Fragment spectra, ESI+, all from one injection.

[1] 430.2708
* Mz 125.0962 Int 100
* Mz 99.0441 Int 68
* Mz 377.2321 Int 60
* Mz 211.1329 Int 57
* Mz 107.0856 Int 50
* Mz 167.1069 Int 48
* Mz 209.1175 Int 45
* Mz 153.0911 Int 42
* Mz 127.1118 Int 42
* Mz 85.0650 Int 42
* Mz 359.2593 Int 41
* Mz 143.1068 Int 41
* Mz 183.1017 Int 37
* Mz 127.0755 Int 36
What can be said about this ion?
Ion formula probably C24H36N3O4+. A better scan would help confirm this. Elutes at 218 s.
Peaks:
- 85.0650 = C5H9O+
- 99.0441 = C5H7O2+
- 107.0856 = C8H11+
- 127.0755 = C7H11O2+
- 127.1118 = C8H15O+
- 143.1068 = C8H15O2+
- 153.0911 = C9H13O2+
- 167.1069 = C10H15O2+
- 183.1017 = C10H15O3+
- 209.1175 = C12H17O3+
- 211.1329 = C12H19O3+
- 359.2593 = C23H35O3+ (loss of CHN3O)
- 377.2321 = C20H31N3O4+•

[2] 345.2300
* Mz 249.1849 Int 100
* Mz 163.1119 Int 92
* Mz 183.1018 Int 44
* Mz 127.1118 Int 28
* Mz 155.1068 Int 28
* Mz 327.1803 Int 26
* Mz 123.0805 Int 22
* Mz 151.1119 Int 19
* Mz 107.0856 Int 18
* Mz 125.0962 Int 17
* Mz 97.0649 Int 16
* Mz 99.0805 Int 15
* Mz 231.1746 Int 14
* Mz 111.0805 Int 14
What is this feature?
Candidate ion formulas, none certain: C17H34N2O3P+ (95% of fragment height). Fragments with one fitting formula: 155.1068 C9H15O2+, 151.1119 C10H15O+, 111.0805 C7H11O+, 107.0856 C8H11+, 99.0805 C6H11O+, 97.0649 C6H9O+. Elutes at 208 s.

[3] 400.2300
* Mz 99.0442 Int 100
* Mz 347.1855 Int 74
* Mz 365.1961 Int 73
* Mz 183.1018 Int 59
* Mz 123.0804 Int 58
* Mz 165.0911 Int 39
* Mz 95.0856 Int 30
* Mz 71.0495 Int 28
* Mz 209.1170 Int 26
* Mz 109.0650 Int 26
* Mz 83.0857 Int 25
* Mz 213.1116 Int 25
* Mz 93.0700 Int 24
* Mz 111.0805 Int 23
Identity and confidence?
Ion formula probably C18H35NNaO7+. This ion alone may not settle the call. Elutes at 209 s.
Peaks:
- 71.0495 = C4H7O+
- 83.0857 = C6H11+
- 93.0700 = C7H9+
- 95.0856 = C7H11+
- 99.0442 = C5H7O2+
- 109.0650 = C7H9O+
- 111.0805 = C7H11O+
- 165.0911 = C10H13O2+
- 183.1018 = C10H15O3+
- 209.1170 = C12H17O3+
- 213.1116 = C11H17O4+

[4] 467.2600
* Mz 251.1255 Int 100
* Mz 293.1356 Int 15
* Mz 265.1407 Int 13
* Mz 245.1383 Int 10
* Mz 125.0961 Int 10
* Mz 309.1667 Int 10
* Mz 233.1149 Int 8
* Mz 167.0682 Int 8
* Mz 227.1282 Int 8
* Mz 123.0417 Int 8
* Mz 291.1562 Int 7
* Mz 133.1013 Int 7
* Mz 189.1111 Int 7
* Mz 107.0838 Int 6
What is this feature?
No annotation. Elutes at 218 s.

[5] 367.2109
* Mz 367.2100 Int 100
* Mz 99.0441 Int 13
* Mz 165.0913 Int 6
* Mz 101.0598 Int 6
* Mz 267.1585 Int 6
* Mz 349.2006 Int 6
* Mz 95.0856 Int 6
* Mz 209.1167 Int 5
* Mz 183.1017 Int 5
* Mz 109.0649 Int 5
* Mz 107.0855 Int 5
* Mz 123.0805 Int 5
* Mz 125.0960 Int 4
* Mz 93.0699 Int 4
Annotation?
Ion formula C20H31O6+; adduct and structure open. A better scan would help confirm this. Elutes at 216 s.
Peaks:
- 93.0699 = C7H9+
- 95.0856 = C7H11+
- 99.0441 = C5H7O2+
- 101.0598 = C5H9O2+
- 107.0855 = C8H11+
- 109.0649 = C7H9O+
- 165.0913 = C10H13O2+
- 183.1017 = C10H15O3+
- 209.1167 = C12H17O3+
- 267.1585 = C15H23O4+
- 349.2006 = C20H29O5+ (loss of H2O)
- 367.2100 = C20H31O6+ (precursor)

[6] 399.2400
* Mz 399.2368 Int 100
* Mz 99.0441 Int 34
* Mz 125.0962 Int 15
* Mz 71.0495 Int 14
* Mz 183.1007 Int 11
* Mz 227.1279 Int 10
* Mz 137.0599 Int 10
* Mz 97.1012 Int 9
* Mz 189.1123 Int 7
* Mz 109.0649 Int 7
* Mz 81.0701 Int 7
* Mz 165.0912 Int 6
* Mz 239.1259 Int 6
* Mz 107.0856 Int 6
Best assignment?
Ion C21H35O7+, likely [M+H]+ of C21H34O7; structure open. Elutes at 214 s.
Peaks:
- 71.0495 = C4H7O+
- 81.0701 = C6H9+
- 97.1012 = C7H13+
- 99.0441 = C5H7O2+
- 107.0856 = C8H11+
- 109.0649 = C7H9O+
- 137.0599 = C8H9O2+
- 165.0912 = C10H13O2+
- 189.1123 = C9H17O4+
- 227.1279 = C12H19O4+
- 399.2368 = C21H35O7+ (precursor)

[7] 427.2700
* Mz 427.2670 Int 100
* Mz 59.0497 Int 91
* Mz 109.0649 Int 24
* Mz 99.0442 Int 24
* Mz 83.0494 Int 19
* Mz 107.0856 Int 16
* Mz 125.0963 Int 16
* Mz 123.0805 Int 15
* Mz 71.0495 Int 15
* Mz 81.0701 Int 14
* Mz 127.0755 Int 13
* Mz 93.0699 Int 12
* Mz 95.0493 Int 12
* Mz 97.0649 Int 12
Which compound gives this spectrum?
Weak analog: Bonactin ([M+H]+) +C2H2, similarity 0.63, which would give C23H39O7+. Candidate ion formulas, none certain: C23H39O7+ (100% of fragment height); C24H35N4O3+ (100% of fragment height). Under C23H39O7+: main product ions: 127.0755 C7H11O2+, 109.0649 C7H9O+, 107.0856 C8H11+, 99.0442 C5H7O2+, 97.0649 C6H9O+, 95.0493 C6H7O+, 93.0699 C7H9+, 83.0494 C5H7O+, 81.0701 C6H9+, 71.0495 C4H7O+, 59.0497 C3H7O+. Elutes at 214 s.

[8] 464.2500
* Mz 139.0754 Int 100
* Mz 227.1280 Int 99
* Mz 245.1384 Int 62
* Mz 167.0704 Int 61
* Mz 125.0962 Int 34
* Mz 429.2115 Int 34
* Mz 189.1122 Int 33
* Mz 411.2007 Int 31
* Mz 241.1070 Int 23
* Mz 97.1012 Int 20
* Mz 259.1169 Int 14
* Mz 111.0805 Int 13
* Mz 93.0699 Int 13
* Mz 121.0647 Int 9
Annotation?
Ion formula probably C21H38NO10+. Elutes at 208 s.
Peaks:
- 93.0699 = C7H9+
- 97.1012 = C7H13+
- 111.0805 = C7H11O+
- 121.0647 = C8H9O+
- 139.0754 = C8H11O2+
- 167.0704 = C9H11O3+
- 189.1122 = C9H17O4+
- 227.1280 = C12H19O4+
- 241.1070 = C12H17O5+
- 245.1384 = C12H21O5+
- 259.1169 = C12H19O6+
- 411.2007 = C21H31O8+ (loss of 2 H2O + NH3)
- 429.2115 = C21H33O9+ (loss of H2O + NH3)

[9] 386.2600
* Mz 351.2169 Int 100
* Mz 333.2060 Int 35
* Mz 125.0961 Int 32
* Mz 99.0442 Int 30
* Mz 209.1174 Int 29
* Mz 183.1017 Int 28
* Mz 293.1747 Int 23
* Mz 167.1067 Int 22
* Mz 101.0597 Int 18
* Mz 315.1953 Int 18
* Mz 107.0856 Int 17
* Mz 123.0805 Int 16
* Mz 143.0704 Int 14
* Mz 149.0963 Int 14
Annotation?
Fragments with one fitting formula: 149.0963 C10H13O+, 143.0704 C7H11O3+, 107.0856 C8H11+, 101.0597 C5H9O2+, 99.0442 C5H7O2+. Elutes at 215 s.

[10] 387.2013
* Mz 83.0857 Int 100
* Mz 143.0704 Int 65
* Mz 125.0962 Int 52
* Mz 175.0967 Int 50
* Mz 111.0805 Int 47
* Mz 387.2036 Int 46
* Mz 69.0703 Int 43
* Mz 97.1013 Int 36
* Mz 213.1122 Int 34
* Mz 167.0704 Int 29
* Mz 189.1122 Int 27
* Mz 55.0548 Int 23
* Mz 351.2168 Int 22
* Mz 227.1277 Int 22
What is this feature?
Ion C19H31O8+, likely [M+H]+ of C19H30O8; structure open. Elutes at 210 s.
Peaks:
- 55.0548 = C4H7+
- 69.0703 = C5H9+
- 83.0857 = C6H11+
- 97.1013 = C7H13+
- 111.0805 = C7H11O+
- 143.0704 = C7H11O3+
- 167.0704 = C9H11O3+
- 175.0967 = C8H15O4+
- 189.1122 = C9H17O4+
- 213.1122 = C11H17O4+
- 227.1277 = C12H19O4+
- 387.2036 = C19H31O8+ (precursor)

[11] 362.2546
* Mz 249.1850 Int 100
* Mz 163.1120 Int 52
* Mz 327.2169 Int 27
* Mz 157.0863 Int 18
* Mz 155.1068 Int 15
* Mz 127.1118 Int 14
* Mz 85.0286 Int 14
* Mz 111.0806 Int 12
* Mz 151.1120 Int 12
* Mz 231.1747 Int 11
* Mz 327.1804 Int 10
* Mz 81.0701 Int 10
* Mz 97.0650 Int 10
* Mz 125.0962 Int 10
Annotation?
Ion C18H36NO6+, likely [M+NH4]+ of C18H32O6; structure open. Elutes at 215 s.
Peaks:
- 81.0701 = C6H9+
- 85.0286 = C4H5O2+
- 97.0650 = C6H9O+
- 111.0806 = C7H11O+
- 127.1118 = C8H15O+
- 151.1120 = C10H15O+
- 155.1068 = C9H15O2+
- 157.0863 = C8H13O3+
- 163.1120 = C11H15O+
- 231.1747 = C16H23O+
- 249.1850 = C16H25O2+
- 327.2169 = C18H31O5+ (loss of H2O + NH3)

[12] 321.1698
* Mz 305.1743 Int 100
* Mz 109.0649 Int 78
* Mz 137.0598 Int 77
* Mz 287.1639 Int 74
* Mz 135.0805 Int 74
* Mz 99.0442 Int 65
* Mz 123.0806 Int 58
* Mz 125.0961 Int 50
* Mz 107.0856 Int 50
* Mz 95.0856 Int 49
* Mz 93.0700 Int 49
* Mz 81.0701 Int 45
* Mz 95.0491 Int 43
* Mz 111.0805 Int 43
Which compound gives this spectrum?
Ion formula C18H25O5+; adduct and structure open. This ion alone may not settle the call. Elutes at 219 s.
Peaks:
- 81.0701 = C6H9+
- 93.0700 = C7H9+
- 95.0491 = C6H7O+
- 95.0856 = C7H11+
- 99.0442 = C5H7O2+
- 107.0856 = C8H11+
- 109.0649 = C7H9O+
- 111.0805 = C7H11O+
- 137.0598 = C8H9O2+

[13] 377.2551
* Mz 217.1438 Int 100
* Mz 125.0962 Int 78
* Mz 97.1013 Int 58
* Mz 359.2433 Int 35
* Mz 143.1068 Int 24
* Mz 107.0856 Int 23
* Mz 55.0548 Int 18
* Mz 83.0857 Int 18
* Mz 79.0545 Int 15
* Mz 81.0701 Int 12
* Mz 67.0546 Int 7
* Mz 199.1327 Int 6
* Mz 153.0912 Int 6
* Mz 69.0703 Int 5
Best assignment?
Ion formula probably C19H37O7+. Elutes at 214 s.
Peaks:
- 55.0548 = C4H7+
- 67.0546 = C5H7+
- 69.0703 = C5H9+
- 79.0545 = C6H7+
- 81.0701 = C6H9+
- 83.0857 = C6H11+
- 97.1013 = C7H13+
- 107.0856 = C8H11+
- 143.1068 = C8H15O2+
- 153.0912 = C9H13O2+
- 199.1327 = C11H19O3+
- 217.1438 = C11H21O4+
- 359.2433 = C19H35O6+ (loss of H2O)

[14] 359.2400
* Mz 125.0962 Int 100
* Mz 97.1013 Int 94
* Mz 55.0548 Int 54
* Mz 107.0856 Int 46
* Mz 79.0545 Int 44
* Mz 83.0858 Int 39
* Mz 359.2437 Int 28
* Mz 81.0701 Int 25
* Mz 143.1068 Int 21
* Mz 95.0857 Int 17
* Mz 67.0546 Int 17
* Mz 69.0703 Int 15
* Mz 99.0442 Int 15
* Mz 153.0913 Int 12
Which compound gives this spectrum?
Fragments with one fitting formula: 143.1068 C8H15O2+, 107.0856 C8H11+, 99.0442 C5H7O2+, 97.1013 C7H13+, 95.0857 C7H11+, 83.0858 C6H11+, 81.0701 C6H9+, 79.0545 C6H7+, 69.0703 C5H9+, 67.0546 C5H7+, 55.0548 C4H7+. Elutes at 214 s.

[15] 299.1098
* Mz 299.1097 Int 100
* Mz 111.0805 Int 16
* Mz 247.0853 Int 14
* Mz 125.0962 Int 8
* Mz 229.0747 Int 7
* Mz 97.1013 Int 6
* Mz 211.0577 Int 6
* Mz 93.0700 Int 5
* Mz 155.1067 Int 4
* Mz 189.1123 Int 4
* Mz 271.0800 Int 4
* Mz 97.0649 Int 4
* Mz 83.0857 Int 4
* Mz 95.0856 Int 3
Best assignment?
[M+Na]+ of C12H20O7, probably Triethyl citrate, CCOC(=O)CC(O)(CC(=O)OCC)C(=O)OCC. Elutes at 207 s.
Peaks:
- 83.0857 = C6H11+
- 93.0700 = C7H9+
- 95.0856 = C7H11+
- 97.0649 = C6H9O+
- 97.1013 = C7H13+
- 111.0805 = C7H11O+
- 155.1067 = C9H15O2+
- 189.1123 = C9H17O4+
- 211.0577 = C8H12NaO5+ (loss of C4H8O2)
- 271.0800 = C10H16NaO7+ (loss of C2H4)
- 299.1097 = C12H20NaO7+ (precursor)
Possible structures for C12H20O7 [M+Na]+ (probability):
- Triethyl citrate, CCOC(=O)CC(O)(CC(=O)OCC)C(=O)OCC (78%)
- not listed (22%)

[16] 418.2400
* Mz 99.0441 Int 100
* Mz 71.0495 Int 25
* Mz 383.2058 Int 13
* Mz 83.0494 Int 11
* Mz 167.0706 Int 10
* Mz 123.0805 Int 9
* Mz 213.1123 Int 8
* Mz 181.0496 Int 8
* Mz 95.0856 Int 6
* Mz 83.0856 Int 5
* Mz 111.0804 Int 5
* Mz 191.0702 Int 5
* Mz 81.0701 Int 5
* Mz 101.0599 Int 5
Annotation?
Candidate ion formulas, none certain: C18H37NNaO8+ (100% of fragment height). Fragments with one fitting formula: 99.0441 C5H7O2+, 95.0856 C7H11+, 83.0856 C6H11+, 83.0494 C5H7O+, 71.0495 C4H7O+. Elutes at 209 s.

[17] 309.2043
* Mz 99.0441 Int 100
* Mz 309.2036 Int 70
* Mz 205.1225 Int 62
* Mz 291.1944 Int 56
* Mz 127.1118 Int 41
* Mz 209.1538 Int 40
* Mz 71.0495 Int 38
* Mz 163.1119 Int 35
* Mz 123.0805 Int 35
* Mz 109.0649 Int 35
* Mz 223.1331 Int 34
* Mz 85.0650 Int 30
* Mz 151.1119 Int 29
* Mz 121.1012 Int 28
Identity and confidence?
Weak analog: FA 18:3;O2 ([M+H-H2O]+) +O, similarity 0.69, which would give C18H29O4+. Candidate ion formulas, none certain: C16H30NaO4+ (96% of fragment height). Losses from the precursor: H2O to 291.1944. Fragments with one fitting formula: 163.1119 C11H15O+, 151.1119 C10H15O+, 127.1118 C8H15O+, 109.0649 C7H9O+, 99.0441 C5H7O2+, 85.0650 C5H9O+, 71.0495 C4H7O+. Elutes at 215 s.

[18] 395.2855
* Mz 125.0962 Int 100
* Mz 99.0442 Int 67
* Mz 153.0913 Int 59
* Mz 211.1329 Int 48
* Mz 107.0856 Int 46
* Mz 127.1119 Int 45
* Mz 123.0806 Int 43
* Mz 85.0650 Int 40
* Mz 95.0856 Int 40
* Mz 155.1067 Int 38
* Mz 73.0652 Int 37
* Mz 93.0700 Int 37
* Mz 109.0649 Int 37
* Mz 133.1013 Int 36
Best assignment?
Fragments with one fitting formula: 127.1119 C8H15O+, 109.0649 C7H9O+, 107.0856 C8H11+, 99.0442 C5H7O2+, 95.0856 C7H11+, 93.0700 C7H9+, 85.0650 C5H9O+, 73.0652 C4H9O+. Elutes at 218 s.

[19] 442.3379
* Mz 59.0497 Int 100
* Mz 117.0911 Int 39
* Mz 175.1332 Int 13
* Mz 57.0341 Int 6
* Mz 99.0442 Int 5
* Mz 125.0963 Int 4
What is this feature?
[M+NH4]+ of C21H44O8, probably PPG (7), CC(O)COC(C)COC(C)COC(C)COC(C)COC(C)COC(C)CO. Elutes at 212 s.
Peaks:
- 57.0341 = C3H5O+
- 59.0497 = C3H7O+
- 99.0442 = C5H7O2+
- 117.0911 = C6H13O2+
- 175.1332 = C9H19O3+
Possible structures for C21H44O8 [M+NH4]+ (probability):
- PPG (7), CC(O)COC(C)COC(C)COC(C)COC(C)COC(C)COC(C)CO (71%)
- CC(O)COCC(C)OCC(C)OCC(C)OCC(C)OCC(C)OCC(C)O (5%)
- not listed (24%)

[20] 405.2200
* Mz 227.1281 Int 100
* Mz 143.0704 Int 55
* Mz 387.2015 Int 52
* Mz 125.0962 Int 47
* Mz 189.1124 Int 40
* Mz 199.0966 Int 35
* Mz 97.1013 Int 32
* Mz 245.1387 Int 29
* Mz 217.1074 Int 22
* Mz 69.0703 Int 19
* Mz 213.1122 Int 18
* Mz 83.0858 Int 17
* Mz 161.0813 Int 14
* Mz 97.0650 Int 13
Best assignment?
Fragments with one fitting formula: 143.0704 C7H11O3+, 97.1013 C7H13+, 97.0650 C6H9O+, 83.0858 C6H11+, 69.0703 C5H9+. Elutes at 213 s.

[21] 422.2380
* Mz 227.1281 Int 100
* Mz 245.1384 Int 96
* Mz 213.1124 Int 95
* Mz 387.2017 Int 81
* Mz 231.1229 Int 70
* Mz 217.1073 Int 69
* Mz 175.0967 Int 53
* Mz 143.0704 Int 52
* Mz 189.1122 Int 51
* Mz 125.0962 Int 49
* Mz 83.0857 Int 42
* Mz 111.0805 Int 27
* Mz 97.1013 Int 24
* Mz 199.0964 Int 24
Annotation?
Ion formula probably C19H36NO9+. Elutes at 210 s.
Peaks:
- 83.0857 = C6H11+
- 97.1013 = C7H13+
- 111.0805 = C7H11O+
- 143.0704 = C7H11O3+
- 175.0967 = C8H15O4+
- 189.1122 = C9H17O4+
- 199.0964 = C10H15O4+
- 213.1124 = C11H17O4+
- 217.1073 = C10H17O5+
- 227.1281 = C12H19O4+
- 231.1229 = C11H19O5+
- 245.1384 = C12H21O5+
- 387.2017 = C19H31O8+ (loss of H2O + NH3)

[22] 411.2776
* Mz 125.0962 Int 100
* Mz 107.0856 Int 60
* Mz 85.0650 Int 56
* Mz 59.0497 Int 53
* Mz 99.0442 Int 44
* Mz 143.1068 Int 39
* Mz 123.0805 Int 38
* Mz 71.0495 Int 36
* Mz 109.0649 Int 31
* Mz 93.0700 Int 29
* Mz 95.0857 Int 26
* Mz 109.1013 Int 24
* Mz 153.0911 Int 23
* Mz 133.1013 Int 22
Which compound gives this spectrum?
Fragments with one fitting formula: 143.1068 C8H15O2+, 109.1013 C8H13+, 109.0649 C7H9O+, 107.0856 C8H11+, 99.0442 C5H7O2+, 95.0857 C7H11+, 93.0700 C7H9+, 85.0650 C5H9O+, 71.0495 C4H7O+, 59.0497 C3H7O+. Elutes at 216 s.

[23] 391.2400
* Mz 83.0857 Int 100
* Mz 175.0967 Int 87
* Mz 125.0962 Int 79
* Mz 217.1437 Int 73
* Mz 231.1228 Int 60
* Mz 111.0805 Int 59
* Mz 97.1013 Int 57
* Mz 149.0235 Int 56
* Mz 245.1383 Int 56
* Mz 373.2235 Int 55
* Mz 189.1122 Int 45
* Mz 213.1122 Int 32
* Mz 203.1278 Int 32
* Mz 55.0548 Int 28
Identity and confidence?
Fragments with one fitting formula: 111.0805 C7H11O+, 97.1013 C7H13+, 83.0857 C6H11+, 55.0548 C4H7+. Elutes at 211 s.

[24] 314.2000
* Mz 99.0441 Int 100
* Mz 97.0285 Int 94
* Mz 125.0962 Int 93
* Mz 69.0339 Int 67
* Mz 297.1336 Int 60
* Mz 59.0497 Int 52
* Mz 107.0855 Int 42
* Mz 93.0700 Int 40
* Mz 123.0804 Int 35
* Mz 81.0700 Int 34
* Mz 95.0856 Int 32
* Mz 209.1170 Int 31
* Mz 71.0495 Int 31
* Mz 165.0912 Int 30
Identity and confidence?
Fragments with one fitting formula: 107.0855 C8H11+, 99.0441 C5H7O2+, 97.0285 C5H5O2+, 95.0856 C7H11+, 93.0700 C7H9+, 81.0700 C6H9+, 71.0495 C4H7O+, 69.0339 C4H5O+, 59.0497 C3H7O+. Elutes at 209 s.

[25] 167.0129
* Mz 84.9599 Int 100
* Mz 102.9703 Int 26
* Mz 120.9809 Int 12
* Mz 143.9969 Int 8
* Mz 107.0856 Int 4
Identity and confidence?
Likely inorganic or metal-containing ion. Elutes at 215 s.

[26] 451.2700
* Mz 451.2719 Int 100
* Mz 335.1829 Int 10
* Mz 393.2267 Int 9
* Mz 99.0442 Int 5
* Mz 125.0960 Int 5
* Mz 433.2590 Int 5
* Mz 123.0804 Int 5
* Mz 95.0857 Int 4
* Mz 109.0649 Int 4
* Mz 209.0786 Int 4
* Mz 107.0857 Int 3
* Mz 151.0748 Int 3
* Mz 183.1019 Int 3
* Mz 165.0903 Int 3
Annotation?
Ion formula probably C25H39O7+. A better scan would help confirm this. Elutes at 208 s.
Peaks:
- 95.0857 = C7H11+
- 99.0442 = C5H7O2+
- 107.0857 = C8H11+
- 109.0649 = C7H9O+
- 151.0748 = C9H11O2+
- 165.0903 = C10H13O2+
- 183.1019 = C10H15O3+
- 393.2267 = C22H33O6+ (loss of C3H6O)
- 433.2590 = C25H37O6+ (loss of H2O)
- 451.2719 = C25H39O7+ (precursor)

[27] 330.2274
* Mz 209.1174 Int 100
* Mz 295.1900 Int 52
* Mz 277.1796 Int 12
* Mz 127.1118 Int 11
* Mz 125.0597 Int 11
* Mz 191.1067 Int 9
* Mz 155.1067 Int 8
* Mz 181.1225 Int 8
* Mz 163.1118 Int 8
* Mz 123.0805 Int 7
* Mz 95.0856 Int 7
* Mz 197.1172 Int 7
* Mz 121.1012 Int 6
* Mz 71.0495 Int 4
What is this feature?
Ion C17H32NO5+, likely [M+NH4]+ of C17H28O5; structure open. Much of the strong signal is not assigned to this ion. Elutes at 206 s.

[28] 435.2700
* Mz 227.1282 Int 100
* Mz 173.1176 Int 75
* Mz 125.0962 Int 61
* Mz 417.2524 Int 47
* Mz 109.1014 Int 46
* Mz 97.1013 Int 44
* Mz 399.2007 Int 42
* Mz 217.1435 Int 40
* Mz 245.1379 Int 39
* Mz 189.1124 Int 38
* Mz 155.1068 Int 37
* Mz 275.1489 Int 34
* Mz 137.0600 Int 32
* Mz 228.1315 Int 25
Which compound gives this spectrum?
Candidate ion formulas, none certain: C20H39N2O8+ (85% of fragment height). Fragments with one fitting formula: 173.1176 C9H17O3+, 155.1068 C9H15O2+, 109.1014 C8H13+, 97.1013 C7H13+. Elutes at 213 s.

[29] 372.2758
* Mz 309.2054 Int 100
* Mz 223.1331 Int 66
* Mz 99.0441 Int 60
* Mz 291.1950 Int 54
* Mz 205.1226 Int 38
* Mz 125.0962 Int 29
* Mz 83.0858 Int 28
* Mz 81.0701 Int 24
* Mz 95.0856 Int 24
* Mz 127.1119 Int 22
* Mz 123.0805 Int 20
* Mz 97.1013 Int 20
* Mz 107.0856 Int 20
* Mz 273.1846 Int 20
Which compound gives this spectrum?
Ion formula probably C20H38NO5+. A better scan would help confirm this. Elutes at 217 s.
Peaks:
- 81.0701 = C6H9+
- 83.0858 = C6H11+
- 95.0856 = C7H11+
- 97.1013 = C7H13+
- 99.0441 = C5H7O2+
- 107.0856 = C8H11+
- 127.1119 = C8H15O+
- 273.1846 = C18H25O2+ (loss of C2H13NO3)
- 291.1950 = C18H27O3+ (loss of C2H11NO2)
- 309.2054 = C18H29O4+ (loss of C2H9NO)

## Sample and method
Organism: Homo sapiens
MS platform: Q Exactive
Clinical group: healthy
Material: arm skin
Extract: ethanol-water (9:1)
Method: C18 positive ESI, Q Exactive
Title: Amerindians UrbanizationGradient
Keywords: feces, urine, skin, urban
Accession: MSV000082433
